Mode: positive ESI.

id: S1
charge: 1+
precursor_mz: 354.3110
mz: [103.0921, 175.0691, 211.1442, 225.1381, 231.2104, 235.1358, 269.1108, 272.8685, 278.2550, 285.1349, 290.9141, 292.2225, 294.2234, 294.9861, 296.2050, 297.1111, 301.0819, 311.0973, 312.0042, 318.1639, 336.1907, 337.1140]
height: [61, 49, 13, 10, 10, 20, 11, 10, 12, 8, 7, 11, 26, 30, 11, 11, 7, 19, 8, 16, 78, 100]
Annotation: Reads as siloxane background ion. This scan alone may not settle the call. (p = 0.93). RT = 4.8 min

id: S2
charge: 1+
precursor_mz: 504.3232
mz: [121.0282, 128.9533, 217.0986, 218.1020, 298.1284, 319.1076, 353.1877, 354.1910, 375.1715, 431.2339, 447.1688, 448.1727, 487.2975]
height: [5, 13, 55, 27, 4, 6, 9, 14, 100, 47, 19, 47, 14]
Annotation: Tentative composition C29H47NO4P+. This ion alone may not settle the call. (p = 0.84). RT = 5.4 min.
Fragment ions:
  m/z 217.0986 C10H18O3P+
  m/z 319.1076 C17H20O4P+
  m/z 353.1877 C19H30O4P+
  m/z 375.1715 C21H28O4P+
  m/z 431.2339 C25H36O4P+ loss of C4H11N
  m/z 487.2975 C29H44O4P+ loss of NH3

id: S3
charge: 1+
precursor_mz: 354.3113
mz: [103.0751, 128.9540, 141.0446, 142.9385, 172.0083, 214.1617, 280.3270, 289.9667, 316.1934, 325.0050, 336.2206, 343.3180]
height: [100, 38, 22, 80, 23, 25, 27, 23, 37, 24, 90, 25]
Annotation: Tentative composition C20H40N3O2+. This scan alone may not settle the call. RT = 4.9 min

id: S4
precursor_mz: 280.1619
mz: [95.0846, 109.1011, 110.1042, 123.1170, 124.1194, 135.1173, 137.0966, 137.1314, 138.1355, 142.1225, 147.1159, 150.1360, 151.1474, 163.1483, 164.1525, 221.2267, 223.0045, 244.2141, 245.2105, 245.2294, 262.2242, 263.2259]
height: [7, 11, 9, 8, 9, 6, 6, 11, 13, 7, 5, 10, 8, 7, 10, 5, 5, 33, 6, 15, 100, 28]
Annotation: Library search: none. No formula scored well. By mass alone: 142.1225 C8H16NO+, 137.0966 C9H13O+, 123.1170 C9H15+, 109.1011 C8H13+. RT = 5.0 min

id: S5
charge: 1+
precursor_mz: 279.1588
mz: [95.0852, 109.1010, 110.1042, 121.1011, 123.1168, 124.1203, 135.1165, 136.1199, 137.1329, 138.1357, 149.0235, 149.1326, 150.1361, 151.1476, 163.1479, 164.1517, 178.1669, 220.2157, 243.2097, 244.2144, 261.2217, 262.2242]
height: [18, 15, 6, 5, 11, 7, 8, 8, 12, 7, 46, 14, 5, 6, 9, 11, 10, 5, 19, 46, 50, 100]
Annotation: Likely formula C16H22O4 ([M+H]+, ion C16H23O4+). RT = 5.1 min

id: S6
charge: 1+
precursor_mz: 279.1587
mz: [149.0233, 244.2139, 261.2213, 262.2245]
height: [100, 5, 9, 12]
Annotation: Likely formula C16H22O4 ([M+H]+, ion C16H23O4+). Class: Benzene and substituted derivatives. (p = 0.97). RT = 5.5 min.
Fragment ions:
  m/z 149.0233 C8H5O3+
Ranked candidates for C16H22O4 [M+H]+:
  Dibutyl phthalate, CCCCOC(=O)c1ccccc1C(=O)OCCCC (30%)
  Diisobutyl phthalate, CC(C)COC(=O)c1ccccc1C(=O)OCC(C)C (7%)
  MEHP, CCCCC(CC)COC(=O)c1ccccc1C(=O)O (5%)
  none of these (58%)

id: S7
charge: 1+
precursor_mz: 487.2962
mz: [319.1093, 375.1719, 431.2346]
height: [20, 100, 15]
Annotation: [M+H]+ of C29H43O4P; best candidate, uncertain: CC(C)(C)c1cc2c(c(C(C)(C)C)c1)OP(=O)(O)Oc1c(cc(C(C)(C)C)cc1C(C)(C)C)C2. Class: Organic phosphoric acids and derivatives. (p = 0.54). RT = 5.7 min.
Fragment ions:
  m/z 319.1093 C17H20O4P+
  m/z 375.1719 C21H28O4P+
  m/z 431.2346 C25H36O4P+ loss of C4H8
Ranked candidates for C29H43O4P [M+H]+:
  CC(C)(C)c1cc2c(c(C(C)(C)C)c1)OP(=O)(O)Oc1c(cc(C(C)(C)C)cc1C(C)(C)C)C2 (54%)
  CC(C)(C)c1ccc2c(C(C)(C)C)c1Cc1c(C(C)(C)C)ccc(c1C(C)(C)C)OP(=O)(O)O2 (4%)
  COP1(=O)Oc2c(cc(C(C)(C)C)cc2C(C)(C)C)-c2cc(C(C)(C)C)cc(C(C)(C)C)c2O1 (4%)
  CC(C)(C)c1cc2c(c(C(C)(C)C)c1)Cc1c(cc(C(C)(C)C)cc1C(C)(C)C)OP(=O)(O)O2 (4%)
  none of these (34%)

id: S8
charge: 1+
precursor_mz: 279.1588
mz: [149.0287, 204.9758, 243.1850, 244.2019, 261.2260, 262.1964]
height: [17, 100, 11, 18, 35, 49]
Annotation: Ion formula C16H23O4+; adduct and structure open. This scan alone may not settle the call. Some main peaks are unassigned, so the spectrum may be mixed. RT = 5.2 min

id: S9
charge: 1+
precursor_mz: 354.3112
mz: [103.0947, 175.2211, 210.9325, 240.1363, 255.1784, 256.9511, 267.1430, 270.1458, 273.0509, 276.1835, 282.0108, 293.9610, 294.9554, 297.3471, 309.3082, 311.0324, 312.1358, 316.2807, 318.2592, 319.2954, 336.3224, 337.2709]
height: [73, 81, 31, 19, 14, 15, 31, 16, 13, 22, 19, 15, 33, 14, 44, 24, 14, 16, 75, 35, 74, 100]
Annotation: Reads as siloxane background ion. This scan alone may not settle the call. (p = 0.93). RT = 5.2 min

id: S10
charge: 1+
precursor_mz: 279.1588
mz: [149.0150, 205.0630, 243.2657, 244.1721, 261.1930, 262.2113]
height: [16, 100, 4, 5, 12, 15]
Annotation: Ion formula C16H23O4+; adduct and structure open. This scan alone may not settle the call. Some main peaks are unassigned, so the spectrum may be mixed. RT = 4.7 min

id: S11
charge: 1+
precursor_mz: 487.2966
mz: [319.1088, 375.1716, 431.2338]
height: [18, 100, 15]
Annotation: [M+H]+ of C29H43O4P; best candidate, uncertain: CC(C)(C)c1cc2c(c(C(C)(C)C)c1)OP(=O)(O)Oc1c(cc(C(C)(C)C)cc1C(C)(C)C)C2. Class: Organic phosphoric acids and derivatives. (p = 0.54). RT = 6.1 min.
Fragment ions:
  m/z 319.1088 C17H20O4P+
  m/z 375.1716 C21H28O4P+
  m/z 431.2338 C25H36O4P+ loss of C4H8
Ranked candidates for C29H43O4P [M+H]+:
  CC(C)(C)c1cc2c(c(C(C)(C)C)c1)OP(=O)(O)Oc1c(cc(C(C)(C)C)cc1C(C)(C)C)C2 (54%)
  CC(C)(C)c1ccc2c(C(C)(C)C)c1Cc1c(C(C)(C)C)ccc(c1C(C)(C)C)OP(=O)(O)O2 (4%)
  COP1(=O)Oc2c(cc(C(C)(C)C)cc2C(C)(C)C)-c2cc(C(C)(C)C)cc(C(C)(C)C)c2O1 (4%)
  CC(C)(C)c1cc2c(c(C(C)(C)C)c1)Cc1c(cc(C(C)(C)C)cc1C(C)(C)C)OP(=O)(O)O2 (4%)
  none of these (34%)

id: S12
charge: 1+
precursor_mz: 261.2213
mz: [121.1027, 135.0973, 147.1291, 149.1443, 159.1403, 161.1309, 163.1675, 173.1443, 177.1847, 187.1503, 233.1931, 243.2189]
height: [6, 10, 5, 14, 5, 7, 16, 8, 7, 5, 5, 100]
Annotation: Tentative composition C18H29O+. This scan alone may not settle the call. Some main peaks are unassigned, so the spectrum may be mixed. RT = 5.0 min

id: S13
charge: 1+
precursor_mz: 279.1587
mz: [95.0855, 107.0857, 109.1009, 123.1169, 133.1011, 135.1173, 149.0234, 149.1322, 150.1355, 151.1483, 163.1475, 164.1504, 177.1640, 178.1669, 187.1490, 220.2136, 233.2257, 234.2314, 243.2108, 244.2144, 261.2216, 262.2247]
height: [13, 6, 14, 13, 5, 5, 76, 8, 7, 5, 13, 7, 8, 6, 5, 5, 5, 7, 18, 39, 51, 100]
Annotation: Likely formula C16H22O4 ([M+H]+, ion C16H23O4+). RT = 5.3 min

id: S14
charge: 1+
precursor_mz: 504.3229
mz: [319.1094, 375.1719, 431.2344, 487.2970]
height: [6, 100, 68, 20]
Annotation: Tentative composition C29H47NO4P+. (p = 0.59). RT = 5.7 min.
Fragment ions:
  m/z 319.1094 C17H20O4P+
  m/z 375.1719 C21H28O4P+
  m/z 431.2344 C25H36O4P+ loss of C4H11N
  m/z 487.2970 C29H44O4P+ loss of NH3
Ranked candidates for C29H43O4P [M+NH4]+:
  CC(C)(C)c1cc2c(c(C(C)(C)C)c1)OP(=O)(O)Oc1c(cc(C(C)(C)C)cc1C(C)(C)C)C2 (47%)
  none of these (53%)

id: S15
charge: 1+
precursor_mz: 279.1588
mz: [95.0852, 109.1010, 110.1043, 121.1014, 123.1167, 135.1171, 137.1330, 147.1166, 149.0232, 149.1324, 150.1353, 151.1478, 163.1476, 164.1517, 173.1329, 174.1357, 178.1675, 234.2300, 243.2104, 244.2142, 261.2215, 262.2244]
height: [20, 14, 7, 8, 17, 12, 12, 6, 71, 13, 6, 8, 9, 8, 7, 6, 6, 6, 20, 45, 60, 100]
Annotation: Likely formula C16H22O4 ([M+H]+, ion C16H23O4+). RT = 4.8 min

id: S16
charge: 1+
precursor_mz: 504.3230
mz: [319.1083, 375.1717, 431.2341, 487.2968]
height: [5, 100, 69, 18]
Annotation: Tentative composition C29H47NO4P+. (p = 0.59). RT = 6.1 min.
Fragment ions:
  m/z 319.1083 C17H20O4P+
  m/z 375.1717 C21H28O4P+
  m/z 431.2341 C25H36O4P+ loss of C4H11N
  m/z 487.2968 C29H44O4P+ loss of NH3
Ranked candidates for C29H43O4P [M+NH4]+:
  CC(C)(C)c1cc2c(c(C(C)(C)C)c1)OP(=O)(O)Oc1c(cc(C(C)(C)C)cc1C(C)(C)C)C2 (47%)
  none of these (53%)

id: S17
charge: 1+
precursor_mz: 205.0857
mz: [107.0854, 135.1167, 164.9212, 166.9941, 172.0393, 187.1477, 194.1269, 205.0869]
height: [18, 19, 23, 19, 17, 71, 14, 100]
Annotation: Tentative composition C12H13O3+. This scan alone may not settle the call. RT = 5.0 min

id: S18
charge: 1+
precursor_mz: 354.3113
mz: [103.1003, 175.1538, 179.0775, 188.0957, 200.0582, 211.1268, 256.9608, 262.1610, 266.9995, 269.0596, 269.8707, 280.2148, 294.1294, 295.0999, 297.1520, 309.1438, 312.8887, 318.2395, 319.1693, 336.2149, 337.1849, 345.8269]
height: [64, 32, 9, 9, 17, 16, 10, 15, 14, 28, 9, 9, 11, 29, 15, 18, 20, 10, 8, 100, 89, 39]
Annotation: Tentative composition C20H40N3O2+. This scan alone may not settle the call. Some main peaks are unassigned, so the spectrum may be mixed. RT = 4.9 min

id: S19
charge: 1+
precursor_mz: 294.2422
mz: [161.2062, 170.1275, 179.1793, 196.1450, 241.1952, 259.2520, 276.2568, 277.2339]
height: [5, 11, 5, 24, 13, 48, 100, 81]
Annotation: Ion formula C18H32NO2+; adduct and structure open. This scan alone may not settle the call. Some main peaks are unassigned, so the spectrum may be mixed. RT = 5.1 min

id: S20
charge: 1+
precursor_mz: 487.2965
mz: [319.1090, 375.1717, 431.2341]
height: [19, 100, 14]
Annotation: [M+H]+ of C29H43O4P; best candidate, uncertain: CC(C)(C)c1cc2c(c(C(C)(C)C)c1)OP(=O)(O)Oc1c(cc(C(C)(C)C)cc1C(C)(C)C)C2. Class: Organic phosphoric acids and derivatives. (p = 0.54). RT = 5.4 min.
Fragment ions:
  m/z 319.1090 C17H20O4P+
  m/z 375.1717 C21H28O4P+
  m/z 431.2341 C25H36O4P+ loss of C4H8
Ranked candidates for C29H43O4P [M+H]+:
  CC(C)(C)c1cc2c(c(C(C)(C)C)c1)OP(=O)(O)Oc1c(cc(C(C)(C)C)cc1C(C)(C)C)C2 (54%)
  CC(C)(C)c1ccc2c(C(C)(C)C)c1Cc1c(C(C)(C)C)ccc(c1C(C)(C)C)OP(=O)(O)O2 (4%)
  COP1(=O)Oc2c(cc(C(C)(C)C)cc2C(C)(C)C)-c2cc(C(C)(C)C)cc(C(C)(C)C)c2O1 (4%)
  CC(C)(C)c1cc2c(c(C(C)(C)C)c1)Cc1c(cc(C(C)(C)C)cc1C(C)(C)C)OP(=O)(O)O2 (4%)
  none of these (34%)

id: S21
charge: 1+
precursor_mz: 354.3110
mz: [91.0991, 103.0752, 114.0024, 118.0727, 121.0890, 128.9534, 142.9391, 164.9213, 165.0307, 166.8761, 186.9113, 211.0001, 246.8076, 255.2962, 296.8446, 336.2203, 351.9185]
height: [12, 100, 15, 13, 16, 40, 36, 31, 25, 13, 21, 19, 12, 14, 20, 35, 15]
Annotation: Reads as siloxane background ion. This scan alone may not settle the call. (p = 0.93). RT = 4.7 min

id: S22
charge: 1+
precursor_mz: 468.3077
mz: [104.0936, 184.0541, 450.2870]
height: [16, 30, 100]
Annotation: Tentative composition C22H47NO7P+. This scan alone may not settle the call. Some main peaks are unassigned, so the spectrum may be mixed. RT = 6.2 min

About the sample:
Organism or sample type: Homo sapiens
Extract: modified Folch chloroform/methanol
Material: plasma
Method: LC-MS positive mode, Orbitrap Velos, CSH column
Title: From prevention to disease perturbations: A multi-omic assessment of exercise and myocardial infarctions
